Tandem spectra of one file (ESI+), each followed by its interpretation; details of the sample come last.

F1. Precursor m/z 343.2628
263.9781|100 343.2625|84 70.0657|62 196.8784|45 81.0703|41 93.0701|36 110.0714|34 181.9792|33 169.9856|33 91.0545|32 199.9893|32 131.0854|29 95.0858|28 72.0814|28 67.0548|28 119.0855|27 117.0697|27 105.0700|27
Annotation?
Small ions: 131.0854 C10H11+, 119.0855 C9H11+, 117.0697 C9H9+, 110.0714 C5H8N3+, 105.0700 C8H9+, 95.0858 C7H11+, 93.0701 C7H9+, 91.0545 C7H7+, 81.0703 C6H9+, 72.0814 C4H10N+, 70.0657 C4H8N+, 67.0548 C5H7+. Possible markers: 110.0714 (histidine immonium), 91.0545 (benzyl or tropylium), 70.0657 (proline immonium). Formula: undetermined. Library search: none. Retention 21 s.

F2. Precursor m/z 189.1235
84.0812|100[C5H10N+] 72.0813|59[C4H10N+] 70.0657|53[C4H8N+] 156.0401|41 142.1225|40 86.0968|38[C5H12N+] 130.0862|35[C6H12NO2+] 130.0498|29[C5H8NO3+] 144.1018|26[C7H14NO2+] 84.0448|26[C4H6NO+] 126.0914|26[C7H12NO+] 113.0347|17 100.0760|15[C5H10NO+] 91.0546|14[C7H7+] 67.0548|14[C5H7+] 60.0814|13[C3H10N+] 86.0604|13[C4H8NO+] 81.0340|12[C5H5O+]
Which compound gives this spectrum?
C8H17N2O3+; most likely C8H16N2O3 as [M+H]+. No structure assigned. Retention 22 s.

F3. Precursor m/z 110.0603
110.0602|100[C6H8NO+ (precursor)] 82.0656|14[C5H8N+] 83.0496|10[C5H7O+] 81.0340|9[C5H5O+] 55.0549|9[C4H7+] 83.0607|9 67.0548|8[C5H7+] 68.0500|7[C4H6N+] 84.0154|5 53.0393|5[C4H5+] 82.0529|4 65.0391|4[C5H5+] 80.0500|3[C5H6N+] 81.0703|3 55.0186|3[C3H3O+] 84.0812|2 67.0423|2 95.0609|2
Identity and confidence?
Ion formula C6H8NO+; adduct and structure open. A better scan would help confirm this. Retention 26 s.

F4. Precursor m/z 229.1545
229.1543|100[C11H21N2O3+ (precursor)] 70.0657|33[C4H8N+] 142.0862|32[C7H12NO2+] 156.0402|7 60.0814|7[C3H10N+] 58.0658|6[C3H8N+] 124.0757|4[C7H10NO+] 114.0551|3[C5H8NO2+] 154.9413|2 143.0899|2 113.0346|2[C4H5N2O2+] 114.0916|2[C6H12NO+] 172.9522|2 136.9311|2 170.0807|1[C8H12NO3+] 59.0736|1 71.0689|1 96.0811|1
What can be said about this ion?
Tentatively Tmap, CC(C(=O)N1CCCC1C(=O)[O-])[N+](C)(C)C (C11H21N2O3, [M]+). Class: Carboxylic acids and derivatives. Retention 27 s.
Possible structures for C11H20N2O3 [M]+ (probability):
- 0.69 Tmap, CC(C(=O)N1CCCC1C(=O)[O-])[N+](C)(C)C
- 0.31 other

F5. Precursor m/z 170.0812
170.0807|100[C8H12NO3+ (precursor)] 120.0808|95 122.0877|71 72.0449|60[C3H6NO+] 70.0656|55[C4H8N+] 89.0713|52 124.0756|44[C7H10NO+] 121.0841|40 152.0704|37[C8H10NO2+] 168.1020|34 142.0861|29[C7H12NO2+] 55.0549|28[C4H7+] 126.0913|28[C7H12NO+] 84.0448|28[C4H6NO+] 110.0601|25[C6H8NO+] 72.0813|25[C4H10N+] 93.0576|23[C6H7N+•] 79.0547|23[C6H7+]
Which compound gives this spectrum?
C8H12NO3+; most likely C8H11NO3 as [M+H]+. No structure assigned. A better scan would help confirm this. Retention 28 s.
Possible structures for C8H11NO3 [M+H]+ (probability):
- 0.18 pyridoxine, Cc1ncc(CO)c(CO)c1O
- 0.04 1-(2-hydroxyethyl)-5-(hydroxymethyl)pyrrole-2-carbaldehyde, O=Cc1ccc(CO)n1CCO
- 0.78 other

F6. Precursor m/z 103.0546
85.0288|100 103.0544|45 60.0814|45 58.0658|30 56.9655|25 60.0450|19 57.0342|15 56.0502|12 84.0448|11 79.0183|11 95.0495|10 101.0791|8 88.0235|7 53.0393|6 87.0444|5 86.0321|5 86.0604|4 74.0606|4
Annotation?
Ion formula probably C8H7+. The call may need more than this one scan. Some main peaks are unassigned, so the spectrum may be mixed. Retention 33 s.

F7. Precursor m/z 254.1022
120.0808|100[C8H10N+] 172.9521|34 81.0340|31[C5H5O+] 137.0457|25[C4H9O5+] 69.0705|23[C5H9+] 84.0813|23[C5H10N+] 254.0994|22 57.0706|21[C4H9+] 95.0858|21[C7H11+] 181.9794|21 70.0657|20[C4H8N+] 199.9901|20 154.9415|20 81.0704|19[C6H9+] 67.0548|17[C5H7+] 55.0549|16[C4H7+] 182.0963|15 83.0860|15[C6H11+]
What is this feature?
Ion formula probably C12H16NO5+. The call may need more than this one scan. Retention 33 s.

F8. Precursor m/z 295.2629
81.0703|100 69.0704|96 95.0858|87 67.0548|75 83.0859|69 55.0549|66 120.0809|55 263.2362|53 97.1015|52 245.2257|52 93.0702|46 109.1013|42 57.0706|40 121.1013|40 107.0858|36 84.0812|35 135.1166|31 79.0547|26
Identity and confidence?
Small ions: 135.1166 C10H15+, 109.1013 C8H13+, 107.0858 C8H11+, 97.1015 C7H13+, 95.0858 C7H11+, 93.0702 C7H9+, 84.0812 C5H10N+, 83.0859 C6H11+, 81.0703 C6H9+, 79.0547 C6H7+, 69.0704 C5H9+, 67.0548 C5H7+, 57.0706 C4H9+, 55.0549 C4H7+. Possible markers: 84.0812 (lysine or pipecolate immonium). Formula: undetermined. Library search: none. Retention 35 s.

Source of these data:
Source: Mus musculus
Acquired on: Q Exactive Plus
Run details: strain: C3H/HeJ; time: 17 days after infection; material: oesophagus; treatment: infected, benznidazole; method: C8 column, positive mode, Q Exactive Plus; health: acute Chagas disease
Title: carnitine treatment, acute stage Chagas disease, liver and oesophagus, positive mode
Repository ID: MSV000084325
